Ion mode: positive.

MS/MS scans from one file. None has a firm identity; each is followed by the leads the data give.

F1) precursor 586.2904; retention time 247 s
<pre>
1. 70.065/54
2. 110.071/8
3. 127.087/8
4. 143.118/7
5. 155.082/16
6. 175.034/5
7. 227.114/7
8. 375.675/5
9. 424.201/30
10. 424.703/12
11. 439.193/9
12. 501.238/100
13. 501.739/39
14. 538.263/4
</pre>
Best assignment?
By mass alone: 155.082 C7H11N2O2+, 143.118 C7H15N2O+, 127.087 C6H11N2O+, 110.071 C5H8N3+, 70.065 C4H8N+. Formula: undetermined. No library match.

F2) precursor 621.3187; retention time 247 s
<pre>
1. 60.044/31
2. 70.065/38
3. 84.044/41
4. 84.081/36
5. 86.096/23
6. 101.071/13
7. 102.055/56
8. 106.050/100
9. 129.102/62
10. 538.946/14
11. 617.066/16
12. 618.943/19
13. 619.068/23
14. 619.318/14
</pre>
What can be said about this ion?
By mass alone: 129.102 C6H13N2O+, 106.050 C3H8NO3+, 102.055 C4H8NO2+, 101.071 C4H9N2O+, 86.096 C5H12N+, 84.081 C5H10N+, 84.044 C4H6NO+, 70.065 C4H8N+, 60.044 C2H6NO+. Formula: undetermined. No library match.

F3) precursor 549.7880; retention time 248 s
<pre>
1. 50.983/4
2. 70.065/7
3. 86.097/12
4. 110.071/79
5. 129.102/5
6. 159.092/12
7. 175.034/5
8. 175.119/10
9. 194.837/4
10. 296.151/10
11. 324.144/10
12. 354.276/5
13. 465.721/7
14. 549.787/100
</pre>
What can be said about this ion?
By mass alone: 159.092 C10H11N2+, 129.102 C6H13N2O+, 110.071 C5H8N3+, 86.097 C5H12N+, 70.065 C4H8N+. Formula: undetermined. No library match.

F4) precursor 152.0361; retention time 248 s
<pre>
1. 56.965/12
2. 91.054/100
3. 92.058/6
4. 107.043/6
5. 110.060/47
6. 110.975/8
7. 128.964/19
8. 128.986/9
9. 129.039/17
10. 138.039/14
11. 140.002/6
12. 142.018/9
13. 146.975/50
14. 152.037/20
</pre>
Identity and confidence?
Formula: undetermined. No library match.

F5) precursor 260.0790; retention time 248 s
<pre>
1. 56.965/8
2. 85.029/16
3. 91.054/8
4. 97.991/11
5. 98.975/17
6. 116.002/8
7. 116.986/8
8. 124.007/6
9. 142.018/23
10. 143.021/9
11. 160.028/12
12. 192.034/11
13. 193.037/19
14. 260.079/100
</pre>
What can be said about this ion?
By mass alone: 91.054 C7H7+, 85.029 C4H5O2+. Formula: undetermined. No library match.

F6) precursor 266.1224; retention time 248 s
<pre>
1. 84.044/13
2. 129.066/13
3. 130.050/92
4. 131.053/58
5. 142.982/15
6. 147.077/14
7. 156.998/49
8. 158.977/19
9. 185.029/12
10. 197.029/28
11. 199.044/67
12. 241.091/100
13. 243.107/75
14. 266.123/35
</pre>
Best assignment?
By mass alone: 147.077 C5H11N2O3+, 130.050 C5H8NO3+, 129.066 C5H9N2O2+, 84.044 C4H6NO+. Formula: undetermined. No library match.

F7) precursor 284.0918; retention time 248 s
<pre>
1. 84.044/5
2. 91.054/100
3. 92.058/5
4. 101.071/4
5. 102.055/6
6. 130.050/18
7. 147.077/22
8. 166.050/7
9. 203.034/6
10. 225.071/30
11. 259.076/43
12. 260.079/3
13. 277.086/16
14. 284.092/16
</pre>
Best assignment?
By mass alone: 147.077 C5H11N2O3+, 130.050 C5H8NO3+, 102.055 C4H8NO2+, 91.054 C7H7+, 84.044 C4H6NO+. Formula: undetermined. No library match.

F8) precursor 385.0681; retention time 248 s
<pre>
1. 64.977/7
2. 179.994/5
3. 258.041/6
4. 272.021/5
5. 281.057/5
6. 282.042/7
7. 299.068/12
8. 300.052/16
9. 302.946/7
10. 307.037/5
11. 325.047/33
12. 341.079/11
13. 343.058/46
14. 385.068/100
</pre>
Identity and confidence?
Mass differences fit C2H2O to 343.058, CO2 to 341.079, C2H4O2 to 325.047, C3H2O3 to 299.068. Tentative formulas, best first: C16H18FN2O4S2+ 0.42. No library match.

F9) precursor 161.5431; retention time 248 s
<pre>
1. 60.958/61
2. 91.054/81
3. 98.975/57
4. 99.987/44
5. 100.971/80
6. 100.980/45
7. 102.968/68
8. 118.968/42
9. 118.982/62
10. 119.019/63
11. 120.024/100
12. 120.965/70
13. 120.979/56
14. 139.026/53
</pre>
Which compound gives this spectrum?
Formula: undetermined. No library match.

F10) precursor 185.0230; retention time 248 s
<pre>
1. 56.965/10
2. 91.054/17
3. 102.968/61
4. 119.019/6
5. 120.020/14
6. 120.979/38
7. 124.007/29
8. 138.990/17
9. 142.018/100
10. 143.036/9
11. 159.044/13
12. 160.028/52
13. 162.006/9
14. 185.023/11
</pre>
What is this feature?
Ion formula probably C11H5O3+. This ion alone may not settle the call. Much of the strong signal is not assigned to this ion.

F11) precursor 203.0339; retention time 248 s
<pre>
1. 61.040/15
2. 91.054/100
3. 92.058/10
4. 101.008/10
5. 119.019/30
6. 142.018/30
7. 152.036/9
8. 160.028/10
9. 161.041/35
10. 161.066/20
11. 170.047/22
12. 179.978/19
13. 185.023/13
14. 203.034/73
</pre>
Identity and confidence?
Ion formula probably C11H7O4+. Much of the strong signal is not assigned to this ion.

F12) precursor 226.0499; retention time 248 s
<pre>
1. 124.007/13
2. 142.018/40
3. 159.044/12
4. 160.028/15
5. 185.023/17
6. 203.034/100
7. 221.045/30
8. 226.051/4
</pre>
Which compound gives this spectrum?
Probably not a sample metabolite as such: calcium adduct ion, CaC7H12N3O3+.

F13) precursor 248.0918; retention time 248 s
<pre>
1. 84.045/29 C4H6NO+
2. 91.054/27 C7H7+
3. 92.058/3
4. 98.976/5
5. 102.055/27 C4H8NO2+
6. 130.050/100 C5H8NO3+
7. 136.076/4
8. 137.079/5
9. 203.035/4
10. 220.097/3
11. 225.044/9
</pre>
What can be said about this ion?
Tentatively N-Phenylacetylglutamic acid, O=C(O)CCC(NC(=O)Cc1ccccc1)C(=O)O or a related isomer (C13H15NO5, [M+H-H2O]+). Class: Carboxylic acids and derivatives.
Chance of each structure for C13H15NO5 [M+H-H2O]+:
  N-Phenylacetylglutamic acid, O=C(O)CCC(NC(=O)Cc1ccccc1)C(=O)O, p=43%
  other, p=57%

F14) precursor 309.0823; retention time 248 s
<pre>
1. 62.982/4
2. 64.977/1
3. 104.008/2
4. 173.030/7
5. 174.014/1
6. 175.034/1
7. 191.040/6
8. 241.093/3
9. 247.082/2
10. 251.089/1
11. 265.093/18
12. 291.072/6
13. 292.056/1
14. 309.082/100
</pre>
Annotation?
Mass differences fit H2O to 291.072, CO2 to 265.093. Formula: undetermined. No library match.

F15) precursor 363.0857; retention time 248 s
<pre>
1. 97.991/9
2. 116.002/5
3. 188.038/6
4. 206.049/9
5. 218.049/6
6. 259.076/100 C18H11O2+
7. 260.060/11
8. 277.086/32 C18H13O3+ loss of C3H2O3
9. 303.065/3
10. 321.076/12 C19H13O5+ loss of C2H2O
</pre>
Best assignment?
Ion formula probably C21H15O6+.
Chance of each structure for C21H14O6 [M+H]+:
  (9-methoxy-5,12-dioxotetracen-2-yl) methyl carbonate, COC(=O)Oc1ccc2c(c1)C(=O)c1cc3cc(OC)ccc3cc1C2=O, p=10%
  O=c1cc(O)cc(-c2c(-c3ccc(O)cc3)cc(O)c3c(O)cccc23)o1, p=6%
  O=c1cc(O)cc(-c2c(-c3cccc(O)c3)cc(O)c3c(O)cccc23)o1 (in silico), p=3%
  other, p=81%

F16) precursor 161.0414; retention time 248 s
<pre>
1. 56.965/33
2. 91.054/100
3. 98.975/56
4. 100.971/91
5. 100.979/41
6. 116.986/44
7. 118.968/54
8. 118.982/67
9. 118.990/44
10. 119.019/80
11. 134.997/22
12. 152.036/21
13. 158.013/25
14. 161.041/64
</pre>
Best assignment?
Formula: undetermined. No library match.

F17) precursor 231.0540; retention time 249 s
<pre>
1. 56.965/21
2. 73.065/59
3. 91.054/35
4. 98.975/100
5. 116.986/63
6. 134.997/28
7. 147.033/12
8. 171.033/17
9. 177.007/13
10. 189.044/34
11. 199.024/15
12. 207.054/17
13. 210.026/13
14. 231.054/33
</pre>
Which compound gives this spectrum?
Mass differences fit C2H2O to 189.044, C2H4O2 to 171.033. By mass alone: 91.054 C7H7+, 73.065 C4H9O+. Formula: undetermined. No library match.

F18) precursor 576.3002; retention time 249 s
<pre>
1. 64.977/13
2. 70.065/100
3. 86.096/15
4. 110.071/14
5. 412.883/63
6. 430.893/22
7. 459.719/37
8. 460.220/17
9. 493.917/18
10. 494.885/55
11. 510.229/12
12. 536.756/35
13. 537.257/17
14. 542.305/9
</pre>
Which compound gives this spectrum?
By mass alone: 110.071 C5H8N3+, 86.096 C5H12N+, 70.065 C4H8N+. Formula: undetermined. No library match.

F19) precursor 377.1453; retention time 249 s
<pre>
1. 57.034/3 C3H5O+
2. 69.034/4 C4H5O+
3. 99.044/4 C5H7O2+
4. 176.935/2
5. 194.945/3
6. 218.923/4
7. 234.961/3
8. 236.934/4
9. 243.088/55 C12H11N4O2+
10. 294.909/11
11. 312.920/22
12. 330.930/5
13. 359.135/4 C17H19N4O5+ loss of H2O
14. 377.146/100 C17H21N4O6+ precursor
</pre>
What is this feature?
[M+H]+ of C17H20N4O6; best candidate, uncertain: Riboflavin, Cc1cc2nc3c(=O)[nH]c(=O)nc-3n(CC(O)C(O)C(O)CO)c2cc1C. Class: Pteridines and derivatives.
Chance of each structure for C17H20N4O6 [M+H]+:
  Riboflavin, Cc1cc2nc3c(=O)[nH]c(=O)nc-3n(CC(O)C(O)C(O)CO)c2cc1C, p=58%
  Cc1ccc2c(nc3c(=O)[nH]c(=O)nc-3n2CC(O)C(O)C(O)CO)c1C, p=6%
  other, p=36%

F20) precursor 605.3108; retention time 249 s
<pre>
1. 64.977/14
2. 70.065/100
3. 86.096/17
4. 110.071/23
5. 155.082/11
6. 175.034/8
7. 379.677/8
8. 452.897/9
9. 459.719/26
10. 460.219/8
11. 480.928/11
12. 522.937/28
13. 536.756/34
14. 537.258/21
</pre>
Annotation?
By mass alone: 155.082 C7H11N2O2+, 110.071 C5H8N3+, 86.096 C5H12N+, 70.065 C4H8N+. Formula: undetermined. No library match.

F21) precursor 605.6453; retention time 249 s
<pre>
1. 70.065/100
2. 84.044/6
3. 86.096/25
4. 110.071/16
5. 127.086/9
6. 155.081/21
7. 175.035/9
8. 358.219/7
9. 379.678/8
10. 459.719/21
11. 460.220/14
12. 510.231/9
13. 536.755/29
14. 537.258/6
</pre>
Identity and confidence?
By mass alone: 155.081 C7H11N2O2+, 127.086 C6H11N2O+, 110.071 C5H8N3+, 86.096 C5H12N+, 84.044 C4H6NO+, 70.065 C4H8N+. Formula: undetermined. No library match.

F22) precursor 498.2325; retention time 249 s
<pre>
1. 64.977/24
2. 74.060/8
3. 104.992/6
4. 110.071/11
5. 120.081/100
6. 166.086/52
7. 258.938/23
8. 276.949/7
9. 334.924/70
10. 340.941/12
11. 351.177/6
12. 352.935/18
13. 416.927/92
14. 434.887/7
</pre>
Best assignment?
By mass alone: 120.081 C8H10N+, 110.071 C5H8N3+, 74.060 C3H8NO+. Formula: undetermined. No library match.

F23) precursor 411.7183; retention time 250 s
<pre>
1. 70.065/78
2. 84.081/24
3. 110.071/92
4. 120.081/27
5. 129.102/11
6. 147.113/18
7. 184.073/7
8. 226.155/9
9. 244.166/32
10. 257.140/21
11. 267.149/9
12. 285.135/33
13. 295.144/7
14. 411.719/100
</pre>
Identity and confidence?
By mass alone: 147.113 C6H15N2O2+, 129.102 C6H13N2O+, 120.081 C8H10N+, 110.071 C5H8N3+, 84.081 C5H10N+, 70.065 C4H8N+. Formula: undetermined. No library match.

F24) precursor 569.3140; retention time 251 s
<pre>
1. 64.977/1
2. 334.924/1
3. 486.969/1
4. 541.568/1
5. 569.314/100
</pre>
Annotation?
The ion is C24H50NaO13+. This ion alone may not settle the call.

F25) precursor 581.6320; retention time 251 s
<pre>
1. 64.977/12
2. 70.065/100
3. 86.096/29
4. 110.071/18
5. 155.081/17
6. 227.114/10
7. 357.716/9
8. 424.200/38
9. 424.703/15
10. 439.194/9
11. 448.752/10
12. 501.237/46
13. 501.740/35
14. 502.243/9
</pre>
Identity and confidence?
By mass alone: 155.081 C7H11N2O2+, 110.071 C5H8N3+, 86.096 C5H12N+, 70.065 C4H8N+. Formula: undetermined. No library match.

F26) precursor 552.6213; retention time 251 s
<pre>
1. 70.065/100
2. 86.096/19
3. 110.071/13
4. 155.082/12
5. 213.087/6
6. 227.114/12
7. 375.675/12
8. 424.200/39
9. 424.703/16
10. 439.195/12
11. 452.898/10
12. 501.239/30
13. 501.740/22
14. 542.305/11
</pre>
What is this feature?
By mass alone: 155.082 C7H11N2O2+, 110.071 C5H8N3+, 86.096 C5H12N+, 70.065 C4H8N+. Formula: undetermined. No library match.

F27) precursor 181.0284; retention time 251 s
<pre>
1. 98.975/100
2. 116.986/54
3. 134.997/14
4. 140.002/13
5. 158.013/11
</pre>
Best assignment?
Probably not a sample metabolite as such: calcium adduct ion, CaC6H9N2O2+.

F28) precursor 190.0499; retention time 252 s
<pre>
1. 56.965/4
2. 67.993/2
3. 98.976/2
4. 106.965/2
5. 136.046/3
6. 144.044/4 C9H6NO+ loss of CH2O2
7. 158.041/4
8. 162.055/50 C9H8NO2+ loss of CO
9. 167.002/5
10. 167.047/4
11. 173.063/3
12. 185.012/10
13. 186.970/2
14. 190.050/100 C10H8NO3+ precursor
</pre>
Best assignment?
C10H8NO3+; most likely C10H7NO3 as [M+H]+. No structure assigned.
Chance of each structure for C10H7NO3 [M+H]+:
  Kynurenic acid, O=C(O)c1cc(=O)c2ccccc2[nH]1, p=34%
  8-hydroxy-2-quinolinecarboxylic acid, O=C(O)c1ccc2cccc(O)c2n1, p=7%
  4-acetyl-1,3-benzoxazole-2-carbaldehyde, CC(=O)c1cccc2oc(C=O)nc12, p=4%
  other, p=55%

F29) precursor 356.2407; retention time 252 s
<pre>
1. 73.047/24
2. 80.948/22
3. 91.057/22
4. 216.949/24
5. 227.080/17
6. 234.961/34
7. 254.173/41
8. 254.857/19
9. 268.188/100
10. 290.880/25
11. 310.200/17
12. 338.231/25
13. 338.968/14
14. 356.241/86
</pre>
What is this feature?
Mass differences fit H2O to 338.231, C2H6O to 310.200. Formula: undetermined. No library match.
